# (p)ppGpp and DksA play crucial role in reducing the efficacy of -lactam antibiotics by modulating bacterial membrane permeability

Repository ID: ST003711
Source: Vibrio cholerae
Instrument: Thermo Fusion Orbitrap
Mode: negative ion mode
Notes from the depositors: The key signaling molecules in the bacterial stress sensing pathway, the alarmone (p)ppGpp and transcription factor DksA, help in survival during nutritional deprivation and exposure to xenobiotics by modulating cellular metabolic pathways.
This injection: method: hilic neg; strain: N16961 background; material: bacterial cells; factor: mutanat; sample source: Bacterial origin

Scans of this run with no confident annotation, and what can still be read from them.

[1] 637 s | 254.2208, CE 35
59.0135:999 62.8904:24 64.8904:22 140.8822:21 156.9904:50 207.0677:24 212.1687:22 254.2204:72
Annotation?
Ion formula C16H29O2-; adduct and structure open. What was isolated is the M+1 isotope of that ion. The spectrum may be mixed.

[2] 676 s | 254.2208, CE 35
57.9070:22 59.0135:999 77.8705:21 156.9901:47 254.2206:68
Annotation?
Ion formula C16H29O2-; adduct and structure open. What was isolated is the M+1 isotope of that ion. The spectrum may be mixed.

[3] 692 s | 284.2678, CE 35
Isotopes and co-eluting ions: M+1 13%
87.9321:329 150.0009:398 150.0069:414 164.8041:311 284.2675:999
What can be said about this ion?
Best ion formula, uncertain: C18H35O2-. What was isolated is the M+1 isotope of that ion.

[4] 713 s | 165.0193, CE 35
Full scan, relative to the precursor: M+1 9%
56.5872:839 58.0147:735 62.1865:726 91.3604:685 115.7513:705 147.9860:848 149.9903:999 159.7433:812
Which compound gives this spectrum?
Best ion formula, uncertain: C8H5O4-. Some main peaks are unassigned, so the spectrum may be mixed.

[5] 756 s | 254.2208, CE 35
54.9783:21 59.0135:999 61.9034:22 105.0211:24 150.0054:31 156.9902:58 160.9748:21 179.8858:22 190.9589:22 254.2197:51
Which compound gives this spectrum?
Best ion formula, uncertain: C16H29O2-. What was isolated is the M+1 isotope of that ion. The spectrum may be mixed.

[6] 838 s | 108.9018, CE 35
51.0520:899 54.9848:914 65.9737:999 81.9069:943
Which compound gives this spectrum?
Likely inorganic or metal-containing ion.

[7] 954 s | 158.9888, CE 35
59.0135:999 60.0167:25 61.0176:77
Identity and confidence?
Ranked ion formulas (unconfirmed): C3H8ClO3S- (score 0.11, explains 59%). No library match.

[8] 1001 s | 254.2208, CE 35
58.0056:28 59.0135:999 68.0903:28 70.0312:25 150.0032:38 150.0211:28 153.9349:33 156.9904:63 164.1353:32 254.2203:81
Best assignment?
Best ion formula, uncertain: C16H29O2-. What was isolated is the M+1 isotope of that ion. The spectrum may be mixed.

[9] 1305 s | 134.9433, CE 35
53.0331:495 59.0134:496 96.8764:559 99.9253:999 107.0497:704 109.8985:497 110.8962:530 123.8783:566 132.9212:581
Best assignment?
Likely inorganic or metal-containing ion. The spectrum may be mixed.

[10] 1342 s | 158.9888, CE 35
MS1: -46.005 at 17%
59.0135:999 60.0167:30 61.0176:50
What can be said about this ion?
Ranked ion formulas (unconfirmed): C3H8ClO3S- (score 0.11, explains 61%). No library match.

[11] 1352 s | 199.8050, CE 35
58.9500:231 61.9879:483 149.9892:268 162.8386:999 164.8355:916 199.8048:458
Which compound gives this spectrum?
Likely inorganic or metal-containing ion.
